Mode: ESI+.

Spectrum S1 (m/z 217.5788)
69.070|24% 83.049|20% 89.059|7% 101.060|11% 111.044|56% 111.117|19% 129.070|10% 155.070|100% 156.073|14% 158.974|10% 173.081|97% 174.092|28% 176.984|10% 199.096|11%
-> Unassigned. Elutes at 164 s.

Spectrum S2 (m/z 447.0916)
73.047|68% 74.046|8% 123.044|100%(C7H7O2+) 149.023|29%(C8H5O3+) 149.045|33%(C5H9O5+) 151.041|8% 163.039|11%(C9H7O3+) 203.034|10%(C11H7O4+) 215.034|40%(C12H7O4+) 231.028|14%(C12H7O5+) 243.029|25%(C13H7O5+) 342.017|13% 342.987|11% 360.028|9%
-> Tentative composition C21H19O11+. Estimated probability 0.74. Elutes at 166 s.

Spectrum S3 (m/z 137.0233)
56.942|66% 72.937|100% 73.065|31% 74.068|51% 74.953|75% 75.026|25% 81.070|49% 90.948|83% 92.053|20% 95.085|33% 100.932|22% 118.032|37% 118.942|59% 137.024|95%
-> Tentative composition C7H5O3+. Much of the strong signal is not assigned to this ion. Elutes at 164 s.

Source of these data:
Listed for the study as a whole: Aspergillaceae sp., Meruliaceae sp.
Mass spectrometer: Q Exactive Plus
Study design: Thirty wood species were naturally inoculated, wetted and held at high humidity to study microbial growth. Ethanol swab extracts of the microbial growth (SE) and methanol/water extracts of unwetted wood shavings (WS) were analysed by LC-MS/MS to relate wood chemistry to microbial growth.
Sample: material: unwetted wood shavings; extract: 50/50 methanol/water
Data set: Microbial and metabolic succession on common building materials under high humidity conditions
